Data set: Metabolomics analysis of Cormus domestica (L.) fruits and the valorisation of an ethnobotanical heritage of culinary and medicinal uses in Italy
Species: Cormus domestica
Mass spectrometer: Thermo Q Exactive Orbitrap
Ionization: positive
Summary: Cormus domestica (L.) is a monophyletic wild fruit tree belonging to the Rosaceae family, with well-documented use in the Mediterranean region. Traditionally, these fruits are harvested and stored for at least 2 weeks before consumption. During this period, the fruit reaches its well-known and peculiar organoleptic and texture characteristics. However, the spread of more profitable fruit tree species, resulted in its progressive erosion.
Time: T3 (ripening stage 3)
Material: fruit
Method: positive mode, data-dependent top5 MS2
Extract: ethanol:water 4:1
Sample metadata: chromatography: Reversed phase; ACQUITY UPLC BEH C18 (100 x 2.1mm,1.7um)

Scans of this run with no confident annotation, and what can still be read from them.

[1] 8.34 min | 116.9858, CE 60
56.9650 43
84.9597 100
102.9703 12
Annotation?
Reads as inorganic or metal-containing ion.

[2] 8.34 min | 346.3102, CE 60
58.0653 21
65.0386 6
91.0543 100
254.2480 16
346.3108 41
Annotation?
Tentatively CC(=O)CCCCCCCCCCCC[N+](C)(C)Cc1ccccc1 or a related isomer (C23H40NO, [M]+). Class: Benzene and substituted derivatives.
Peaks:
- 58.0653 = C3H8N+
- 65.0386 = C5H5+
- 91.0543 = C7H7+
- 254.2480 = C16H32NO+
- 346.3108 = C23H40NO+ (precursor)
Candidates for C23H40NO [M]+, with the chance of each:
- CC(=O)CCCCCCCCCCCC[N+](C)(C)Cc1ccccc1 0.62
- not listed 0.38

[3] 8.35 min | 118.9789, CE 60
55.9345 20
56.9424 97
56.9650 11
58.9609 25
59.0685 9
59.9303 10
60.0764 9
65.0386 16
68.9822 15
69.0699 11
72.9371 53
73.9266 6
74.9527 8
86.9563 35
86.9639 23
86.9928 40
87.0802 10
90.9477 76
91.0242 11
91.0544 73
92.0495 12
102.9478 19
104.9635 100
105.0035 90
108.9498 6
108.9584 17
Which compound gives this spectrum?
Neutral losses: C2H4 to 90.9477, C2H6O to 72.9371.

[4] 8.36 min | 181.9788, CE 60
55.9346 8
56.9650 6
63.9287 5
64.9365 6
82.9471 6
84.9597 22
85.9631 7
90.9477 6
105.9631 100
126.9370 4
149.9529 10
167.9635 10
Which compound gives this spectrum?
Reads as inorganic or metal-containing ion.

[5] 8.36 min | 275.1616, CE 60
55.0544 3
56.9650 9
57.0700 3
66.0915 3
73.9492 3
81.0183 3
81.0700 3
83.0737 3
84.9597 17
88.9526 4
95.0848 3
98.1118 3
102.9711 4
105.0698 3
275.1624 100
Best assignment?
Ion formula C15H24NaO3+; adduct and structure open. Another ion of the same compound would help confirm this.

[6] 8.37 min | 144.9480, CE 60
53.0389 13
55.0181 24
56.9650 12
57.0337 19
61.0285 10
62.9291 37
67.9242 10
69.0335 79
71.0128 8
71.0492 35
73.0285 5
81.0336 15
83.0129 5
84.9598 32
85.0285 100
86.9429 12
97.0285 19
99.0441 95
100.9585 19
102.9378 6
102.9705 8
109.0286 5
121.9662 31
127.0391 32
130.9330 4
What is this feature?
Reads as inorganic or metal-containing ion. A better scan would help confirm this. The spectrum may be mixed.

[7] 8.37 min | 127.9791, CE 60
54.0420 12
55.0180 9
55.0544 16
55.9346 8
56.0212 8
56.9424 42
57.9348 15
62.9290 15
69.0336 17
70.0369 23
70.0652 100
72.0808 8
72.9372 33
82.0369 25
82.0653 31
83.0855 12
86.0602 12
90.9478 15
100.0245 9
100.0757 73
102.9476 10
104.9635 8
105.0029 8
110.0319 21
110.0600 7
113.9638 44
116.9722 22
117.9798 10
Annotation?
Unknown.

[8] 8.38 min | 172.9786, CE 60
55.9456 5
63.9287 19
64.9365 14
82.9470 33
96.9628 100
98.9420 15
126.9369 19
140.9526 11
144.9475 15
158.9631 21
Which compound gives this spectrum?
Reads as inorganic or metal-containing ion.

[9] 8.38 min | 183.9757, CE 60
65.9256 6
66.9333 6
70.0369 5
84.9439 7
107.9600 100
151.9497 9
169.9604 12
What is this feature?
Reads as inorganic or metal-containing ion.

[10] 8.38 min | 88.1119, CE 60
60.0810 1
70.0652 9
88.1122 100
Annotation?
Ion formula C5H14N+; adduct and structure open.

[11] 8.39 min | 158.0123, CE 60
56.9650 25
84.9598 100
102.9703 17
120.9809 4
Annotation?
Reads as inorganic or metal-containing ion.

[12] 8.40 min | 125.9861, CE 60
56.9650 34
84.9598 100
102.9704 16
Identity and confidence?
Reads as calcium adduct ion (CaC3H4NO2+).

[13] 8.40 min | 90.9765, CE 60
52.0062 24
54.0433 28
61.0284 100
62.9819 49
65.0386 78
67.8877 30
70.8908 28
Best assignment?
Neutral losses: CO to 62.9819.

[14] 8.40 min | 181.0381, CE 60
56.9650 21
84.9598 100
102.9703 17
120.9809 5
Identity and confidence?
Reads as inorganic or metal-containing ion.

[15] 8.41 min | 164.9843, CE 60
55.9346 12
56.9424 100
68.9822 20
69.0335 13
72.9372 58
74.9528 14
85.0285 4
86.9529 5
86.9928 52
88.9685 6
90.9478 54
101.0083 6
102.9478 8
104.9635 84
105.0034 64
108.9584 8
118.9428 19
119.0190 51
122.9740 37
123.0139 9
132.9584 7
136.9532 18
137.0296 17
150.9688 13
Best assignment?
Reads as inorganic or metal-containing ion.

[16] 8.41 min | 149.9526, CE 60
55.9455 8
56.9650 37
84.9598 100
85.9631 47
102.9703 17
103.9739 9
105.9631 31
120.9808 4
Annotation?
Reads as inorganic or metal-containing ion.

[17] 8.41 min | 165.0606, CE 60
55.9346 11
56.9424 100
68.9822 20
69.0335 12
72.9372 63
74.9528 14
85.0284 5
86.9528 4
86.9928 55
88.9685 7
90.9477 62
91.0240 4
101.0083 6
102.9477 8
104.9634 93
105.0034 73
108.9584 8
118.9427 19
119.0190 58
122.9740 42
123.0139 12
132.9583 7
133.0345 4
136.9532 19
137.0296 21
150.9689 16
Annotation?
Reads as magnesium adduct ion (MgC4H13O5+). A better scan would help confirm this. The spectrum may be mixed.

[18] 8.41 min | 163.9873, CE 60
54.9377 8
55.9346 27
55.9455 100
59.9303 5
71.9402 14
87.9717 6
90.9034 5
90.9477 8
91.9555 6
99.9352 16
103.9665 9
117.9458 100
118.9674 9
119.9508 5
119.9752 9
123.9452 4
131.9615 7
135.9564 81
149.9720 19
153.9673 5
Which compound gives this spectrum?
Reads as inorganic or metal-containing ion.

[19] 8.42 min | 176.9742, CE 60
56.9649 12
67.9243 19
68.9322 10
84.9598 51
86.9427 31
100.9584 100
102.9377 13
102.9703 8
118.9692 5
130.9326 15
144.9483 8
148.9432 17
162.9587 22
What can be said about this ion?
Reads as inorganic or metal-containing ion.
